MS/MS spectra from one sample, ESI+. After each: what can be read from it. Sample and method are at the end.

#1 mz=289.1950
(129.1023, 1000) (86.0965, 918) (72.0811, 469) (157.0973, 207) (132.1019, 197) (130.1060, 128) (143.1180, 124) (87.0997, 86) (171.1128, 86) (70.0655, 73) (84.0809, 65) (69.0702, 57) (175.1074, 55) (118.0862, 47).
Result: By mass alone: 86.0965 C5H12N+, 84.0809 C5H10N+, 72.0811 C4H10N+, 70.0655 C4H8N+, 69.0702 C5H9+. Possible markers: 86.0965 (leucine or isoleucine immonium). Elutes at 1.6 min.

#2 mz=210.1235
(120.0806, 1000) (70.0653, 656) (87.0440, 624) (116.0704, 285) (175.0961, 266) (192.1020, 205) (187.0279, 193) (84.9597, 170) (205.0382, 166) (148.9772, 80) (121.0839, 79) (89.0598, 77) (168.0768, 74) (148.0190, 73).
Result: Likely formula C10H15N3O2 ([M+H]+, ion C10H16N3O2+). Estimated probability 0.78. Elutes at 0.9 min.
Fragment ions: 70.0653 C4H8N+ (loss of C6H8N2O2); 87.0440 C4H7O2+ (loss of C6H9N3); 116.0704 C5H10NO2+ (loss of C5H6N2); 120.0806 C8H10N+ (loss of C2H6N2O2); 168.0768 C7H10N3O2+ (loss of C3H6)

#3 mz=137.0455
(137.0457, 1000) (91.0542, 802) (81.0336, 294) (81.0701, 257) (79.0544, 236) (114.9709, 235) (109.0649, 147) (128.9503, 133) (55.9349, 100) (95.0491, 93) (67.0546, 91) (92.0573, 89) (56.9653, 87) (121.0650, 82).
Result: Best ion formula, uncertain: C5H5N4O+. This spectrum alone may not be enough to confirm it. Elutes at 0.9 min.

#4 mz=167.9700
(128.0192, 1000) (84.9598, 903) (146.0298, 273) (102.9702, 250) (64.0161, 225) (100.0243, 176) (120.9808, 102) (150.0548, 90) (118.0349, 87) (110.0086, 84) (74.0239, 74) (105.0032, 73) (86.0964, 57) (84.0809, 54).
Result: Unassigned. Elutes at 0.3 min.

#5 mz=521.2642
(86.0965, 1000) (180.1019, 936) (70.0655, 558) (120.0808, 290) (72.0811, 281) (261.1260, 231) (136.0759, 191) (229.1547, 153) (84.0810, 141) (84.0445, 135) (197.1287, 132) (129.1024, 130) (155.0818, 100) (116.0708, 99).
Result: By mass alone: 136.0759 C8H10NO+, 120.0808 C8H10N+, 116.0708 C5H10NO2+, 86.0965 C5H12N+, 84.0810 C5H10N+, 84.0445 C4H6NO+, 72.0811 C4H10N+, 70.0655 C4H8N+. Possible markers: 136.0759 (tyrosine immonium), 120.0808 (phenylalanine immonium), 86.0965 (leucine or isoleucine immonium). Elutes at 1.8 min.

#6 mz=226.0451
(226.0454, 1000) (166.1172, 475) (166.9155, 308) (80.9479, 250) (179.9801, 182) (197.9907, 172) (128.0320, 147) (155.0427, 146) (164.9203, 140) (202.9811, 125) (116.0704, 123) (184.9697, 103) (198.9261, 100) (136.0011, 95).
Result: No annotation. Elutes at 0.3 min.

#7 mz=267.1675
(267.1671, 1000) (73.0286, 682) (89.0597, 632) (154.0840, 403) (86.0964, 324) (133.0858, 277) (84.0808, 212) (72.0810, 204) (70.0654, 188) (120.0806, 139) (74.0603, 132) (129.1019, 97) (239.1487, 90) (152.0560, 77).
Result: Likely formula C12H24N2O3 ([M+Na]+, ion C12H24N2NaO3+). Class: Carboxylic acids and derivatives. This scan alone may not settle the call. Estimated probability 0.79. Elutes at 1.5 min.
Fragment ions: 70.0654 C4H8N+ (loss of C8H16NNaO3); 72.0810 C4H10N+ (loss of C8H14NNaO3); 73.0286 C3H5O2+ (loss of C9H19N2NaO); 74.0603 C3H8NO+ (loss of C9H16NNaO2); 84.0808 C5H10N+ (loss of C7H14NNaO3); 86.0964 C5H12N+ (loss of C7H12NNaO3); 120.0806 C8H10N+ (loss of C4H14NNaO3); 129.1019 C6H13N2O+ (loss of C6H11NaO2); 154.0840 C6H13NNaO2+ (loss of C6H11NO); 267.1671 precursor
Chance of each structure for C12H24N2O3 [M+Na]+: 0.04 Isoleucylisoleucine, CCC(C)C(N)C(=O)NC(C(=O)O)C(C)CC; 0.03 H-Ile-Leu-OH, CCC(C)C(N)C(=O)NC(CC(C)C)C(=O)O; 0.03 Leucylleucine, CC(C)CC(N)C(=O)NC(CC(C)C)C(=O)O; 0.90 not listed

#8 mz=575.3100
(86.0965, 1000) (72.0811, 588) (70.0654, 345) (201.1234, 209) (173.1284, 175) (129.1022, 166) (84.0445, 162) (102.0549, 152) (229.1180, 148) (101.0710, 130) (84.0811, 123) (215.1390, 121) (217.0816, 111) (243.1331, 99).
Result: By mass alone: 102.0549 C4H8NO2+, 101.0710 C4H9N2O+, 86.0965 C5H12N+, 84.0811 C5H10N+, 84.0445 C4H6NO+, 72.0811 C4H10N+, 70.0654 C4H8N+. Possible markers: 86.0965 (leucine or isoleucine immonium), 84.0445 (glutamate or glutamine fragment), 70.0654 (proline immonium). Elutes at 1.6 min.

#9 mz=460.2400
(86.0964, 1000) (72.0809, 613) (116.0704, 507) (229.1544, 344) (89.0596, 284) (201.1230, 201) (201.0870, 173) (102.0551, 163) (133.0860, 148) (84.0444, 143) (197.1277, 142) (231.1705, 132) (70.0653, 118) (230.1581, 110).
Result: Best ion formula, uncertain: C19H34N5O8+. This scan alone may not settle the call. Estimated probability 0.76. Elutes at 0.9 min.
Fragment ions: 70.0653 C4H8N+; 72.0809 C4H10N+; 84.0444 C4H6NO+; 86.0964 C5H12N+; 89.0596 C4H9O2+; 102.0551 C4H8NO2+; 116.0704 C5H10NO2+; 133.0860 C6H13O3+; 197.1277 C10H17N2O2+; 201.0870 C8H13N2O4+; 201.1230 C9H17N2O3+; 229.1544 C11H21N2O3+; 231.1705 C11H23N2O3+

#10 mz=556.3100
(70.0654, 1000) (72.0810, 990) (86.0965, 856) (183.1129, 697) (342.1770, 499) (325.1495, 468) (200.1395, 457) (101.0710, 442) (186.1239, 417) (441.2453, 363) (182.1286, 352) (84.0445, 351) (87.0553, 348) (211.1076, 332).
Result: Likely formula C24H41N7O8 ([M+H]+, ion C24H42N7O8+). Class: Polypeptides. This scan alone may not settle the call. Estimated probability 0.91. Elutes at 1.7 min.
Fragment ions: 70.0654 C4H8N+; 72.0810 C4H10N+; 84.0445 C4H6NO+; 86.0965 C5H12N+; 87.0553 C3H7N2O+; 101.0710 C4H9N2O+; 182.1286 C9H16N3O+; 183.1129 C9H15N2O2+; 186.1239 C8H16N3O2+; 200.1395 C9H18N3O2+; 211.1076 C10H15N2O3+; 325.1495 C14H21N4O5+; 342.1770 C14H24N5O5+; 441.2453 C19H33N6O6+ (loss of C5H9NO2)

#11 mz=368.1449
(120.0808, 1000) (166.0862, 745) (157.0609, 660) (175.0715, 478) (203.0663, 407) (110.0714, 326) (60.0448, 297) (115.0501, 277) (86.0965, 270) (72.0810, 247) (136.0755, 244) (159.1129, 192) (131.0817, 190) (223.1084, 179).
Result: [M+H]+ of C16H21N3O7; a weak lead is Ser-Asp-Phe, NC(CO)C(=O)NC(CC(=O)O)C(=O)NC(Cc1ccccc1)C(=O)O or something close to it. Class: Polypeptides. Estimated probability 0.52. Elutes at 1.1 min.
Fragment ions: 60.0448 C2H6NO+; 72.0810 C4H10N+; 86.0965 C5H12N+; 110.0714 C5H8N3+; 115.0501 C4H7N2O2+; 120.0808 C8H10N+; 131.0817 C5H11N2O2+; 136.0755 C8H10NO+; 157.0609 C6H9N2O3+; 159.1129 C7H15N2O2+; 166.0862 C9H12NO2+; 175.0715 C6H11N2O4+ (loss of C10H11NO3); 203.0663 C7H11N2O5+ (loss of C9H11NO2); 223.1084 C11H15N2O3+ (loss of C5H7NO4)
Chance of each structure for C16H21N3O7 [M+H]+: 0.35 Ser-Asp-Phe, NC(CO)C(=O)NC(CC(=O)O)C(=O)NC(Cc1ccccc1)C(=O)O; 0.65 not listed

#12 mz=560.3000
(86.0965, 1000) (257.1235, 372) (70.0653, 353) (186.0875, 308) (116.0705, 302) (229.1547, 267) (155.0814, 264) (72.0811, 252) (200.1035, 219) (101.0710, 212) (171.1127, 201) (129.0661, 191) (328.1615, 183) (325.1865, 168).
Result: By mass alone: 116.0705 C5H10NO2+, 101.0710 C4H9N2O+, 86.0965 C5H12N+, 72.0811 C4H10N+, 70.0653 C4H8N+. Possible markers: 86.0965 (leucine or isoleucine immonium), 70.0653 (proline immonium). Elutes at 0.7 min.

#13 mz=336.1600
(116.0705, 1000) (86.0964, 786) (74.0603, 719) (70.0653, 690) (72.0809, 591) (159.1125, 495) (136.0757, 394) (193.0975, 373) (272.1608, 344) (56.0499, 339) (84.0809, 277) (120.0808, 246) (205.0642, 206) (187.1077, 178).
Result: Best ion formula, uncertain: C13H26N3O5S+. This spectrum alone may not be enough to confirm it. Estimated probability 0.60. Elutes at 0.9 min.
Fragment ions: 56.0499 C3H6N+; 70.0653 C4H8N+; 72.0809 C4H10N+; 74.0603 C3H8NO+; 84.0809 C5H10N+; 86.0964 C5H12N+; 116.0705 C5H10NO2+; 120.0808 C8H10N+; 136.0757 C8H10NO+; 159.1125 C7H15N2O2+ (loss of C6H11NO3S); 187.1077 C8H15N2O3+ (loss of C5H11NO2S); 193.0975 C10H13N2O2+ (loss of C3H13NO3S); 205.0642 C7H13N2O3S+ (loss of C6H13NO2); 272.1608 C12H22N3O4+ (loss of CH4OS)

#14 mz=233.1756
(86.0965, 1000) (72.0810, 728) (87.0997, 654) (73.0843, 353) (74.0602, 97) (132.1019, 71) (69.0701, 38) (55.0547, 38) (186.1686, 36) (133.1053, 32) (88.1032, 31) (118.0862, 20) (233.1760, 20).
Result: By mass alone: 86.0965 C5H12N+, 72.0810 C4H10N+. Possible markers: 86.0965 (leucine or isoleucine immonium). Elutes at 0.7 min.

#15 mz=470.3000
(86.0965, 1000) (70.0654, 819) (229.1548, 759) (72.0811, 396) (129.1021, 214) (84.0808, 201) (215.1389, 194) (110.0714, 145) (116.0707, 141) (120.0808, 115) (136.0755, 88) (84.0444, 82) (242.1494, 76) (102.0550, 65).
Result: Candidate ion formulas, none certain: C27H40N3O4+, score 0.12. By mass alone: 120.0808 C8H10N+, 116.0707 C5H10NO2+, 102.0550 C4H8NO2+, 86.0965 C5H12N+, 84.0808 C5H10N+, 84.0444 C4H6NO+, 72.0811 C4H10N+, 70.0654 C4H8N+. Possible markers: 86.0965 (leucine or isoleucine immonium), 84.0808 (lysine or pipecolate immonium), 70.0654 (proline immonium). Elutes at 1.9 min.

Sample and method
Source given for the study: environmental samples
Acquired on: Q Exactive
Study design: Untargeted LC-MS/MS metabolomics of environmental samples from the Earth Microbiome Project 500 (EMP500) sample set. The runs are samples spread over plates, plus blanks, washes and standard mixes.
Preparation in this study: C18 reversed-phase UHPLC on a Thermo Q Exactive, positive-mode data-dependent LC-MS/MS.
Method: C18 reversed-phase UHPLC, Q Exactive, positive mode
Data set: EMP 500 Metabolomics
MassIVE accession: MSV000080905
